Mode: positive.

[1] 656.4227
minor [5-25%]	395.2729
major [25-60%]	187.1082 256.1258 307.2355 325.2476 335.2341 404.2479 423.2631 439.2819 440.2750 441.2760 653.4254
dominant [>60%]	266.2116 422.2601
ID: Tentative composition C32H58N5O9+. It comes off at 6.8 min.
Possible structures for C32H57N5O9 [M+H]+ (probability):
  Stephensiolide G, CCCCCCCCCCCC(=O)NC1C(=O)NC(CO)C(=O)NC(CO)C(=O)NC(C(C)C)C(=O)NC(C(C)C)C(=O)OC1C, p=23%
  something else, p=77%
Peak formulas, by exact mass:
  m/z 187.1082 C8H15N2O3+
  m/z 256.1258 C6H18N5O6+
  m/z 266.2116 C16H28NO2+
  m/z 325.2476 C18H33N2O3+
  m/z 335.2341 C19H31N2O3+
  m/z 422.2601 C17H36N5O7+
  m/z 439.2819 C23H39N2O6+
  m/z 440.2750 C22H38N3O6+

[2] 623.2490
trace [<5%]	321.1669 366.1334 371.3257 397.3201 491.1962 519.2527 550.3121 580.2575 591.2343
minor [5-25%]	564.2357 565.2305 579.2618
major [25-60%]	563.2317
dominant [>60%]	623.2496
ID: The ion is C35H35N4O7+. This scan alone may not settle the call. It comes off at 6.8 min.

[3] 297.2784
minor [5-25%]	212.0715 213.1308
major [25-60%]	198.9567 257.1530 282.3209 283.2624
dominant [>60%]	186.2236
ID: Tentative composition C19H37O2+. Some main peaks are unassigned, so the spectrum may be mixed. It comes off at 6.9 min.

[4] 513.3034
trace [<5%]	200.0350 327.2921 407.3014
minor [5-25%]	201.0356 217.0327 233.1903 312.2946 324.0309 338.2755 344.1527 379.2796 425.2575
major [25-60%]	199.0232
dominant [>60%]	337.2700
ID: Tentative composition C25H46NaO9+. It comes off at 6.9 min.
Peak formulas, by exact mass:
  m/z 199.0232 C8H7O6+
  m/z 217.0327 C6H10NaO7+
  m/z 233.1903 C16H25O+
  m/z 337.2700 C19H38NaO3+ loss of C6H8O6
  m/z 407.3014 C21H43O7+ loss of C4H3NaO2

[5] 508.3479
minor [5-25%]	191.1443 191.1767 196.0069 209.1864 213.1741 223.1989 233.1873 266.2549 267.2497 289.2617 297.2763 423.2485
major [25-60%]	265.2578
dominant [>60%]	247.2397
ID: Tentative composition C25H50NO9+. Another ion of the same compound would help confirm this. It comes off at 6.9 min.

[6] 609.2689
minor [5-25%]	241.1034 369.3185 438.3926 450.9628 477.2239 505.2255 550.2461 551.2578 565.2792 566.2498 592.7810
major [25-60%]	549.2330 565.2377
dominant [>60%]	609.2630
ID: Losses from the precursor: CO2 to 565.2792. It comes off at 6.9 min.

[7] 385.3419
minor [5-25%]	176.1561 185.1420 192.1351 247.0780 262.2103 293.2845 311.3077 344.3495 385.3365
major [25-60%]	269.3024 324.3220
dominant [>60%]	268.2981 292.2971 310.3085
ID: Tentative composition C22H45N2O3+. This scan alone may not settle the call. It comes off at 7.1 min.

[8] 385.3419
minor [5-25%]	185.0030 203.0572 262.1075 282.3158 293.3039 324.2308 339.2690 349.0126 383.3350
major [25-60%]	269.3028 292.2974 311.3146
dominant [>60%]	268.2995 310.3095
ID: Tentative composition C22H45N2O3+. This scan alone may not settle the call. It comes off at 7.2 min.
Peak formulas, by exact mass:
  m/z 268.2995 C18H38N+ loss of C4H7NO3
  m/z 282.3158 C19H40N+ loss of C3H5NO3
  m/z 310.3095 C20H40NO+ loss of C2H5NO2

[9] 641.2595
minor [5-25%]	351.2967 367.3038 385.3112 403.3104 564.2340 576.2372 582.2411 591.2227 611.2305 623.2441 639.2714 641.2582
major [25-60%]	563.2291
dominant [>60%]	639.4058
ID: The ion is C35H37N4O8+. This scan alone may not settle the call. It comes off at 7.2 min.

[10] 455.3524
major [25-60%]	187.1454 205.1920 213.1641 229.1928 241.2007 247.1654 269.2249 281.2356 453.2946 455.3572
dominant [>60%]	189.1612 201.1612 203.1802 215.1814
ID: The ion is C30H47O3+. Some main peaks are unassigned, so the spectrum may be mixed. It comes off at 7.3 min.

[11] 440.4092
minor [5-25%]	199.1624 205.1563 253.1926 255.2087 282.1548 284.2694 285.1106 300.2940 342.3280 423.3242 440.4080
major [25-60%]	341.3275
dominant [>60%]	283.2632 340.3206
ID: Tentative composition C27H54NO3+. This scan alone may not settle the call. It comes off at 7.3 min.
Peak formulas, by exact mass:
  m/z 283.2632 C18H35O2+ loss of C9H19NO
  m/z 340.3206 C21H42NO2+ loss of C6H12O
  m/z 440.4080 precursor

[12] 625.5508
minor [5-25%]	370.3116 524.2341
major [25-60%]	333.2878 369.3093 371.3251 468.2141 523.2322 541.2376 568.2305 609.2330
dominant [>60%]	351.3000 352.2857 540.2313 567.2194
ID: Tentative composition C37H73N2O5+. Some main peaks are unassigned, so the spectrum may be mixed. It comes off at 7.4 min.

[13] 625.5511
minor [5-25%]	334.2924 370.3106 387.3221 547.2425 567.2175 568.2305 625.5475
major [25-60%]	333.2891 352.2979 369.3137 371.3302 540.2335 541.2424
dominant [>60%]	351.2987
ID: Tentative composition C37H73N2O5+. It comes off at 7.4 min.

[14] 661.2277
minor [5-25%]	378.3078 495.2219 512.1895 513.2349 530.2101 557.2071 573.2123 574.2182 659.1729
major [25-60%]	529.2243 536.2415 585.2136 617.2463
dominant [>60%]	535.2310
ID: Tentative composition C35H34N4NaO8+. Another ion of the same compound would help confirm this. It comes off at 7.4 min.

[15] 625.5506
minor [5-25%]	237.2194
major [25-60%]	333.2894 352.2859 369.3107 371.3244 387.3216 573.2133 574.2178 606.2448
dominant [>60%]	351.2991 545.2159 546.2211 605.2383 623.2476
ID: Tentative composition C37H73N2O5+. This scan alone may not settle the call. Some main peaks are unassigned, so the spectrum may be mixed. It comes off at 7.4 min.

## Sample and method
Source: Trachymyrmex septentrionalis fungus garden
Instrument: maXis
Extract: dichloromethane/methanol
Material: fungus garden
Method: C18 reversed phase, ESI, maXis Q-TOF
Dataset: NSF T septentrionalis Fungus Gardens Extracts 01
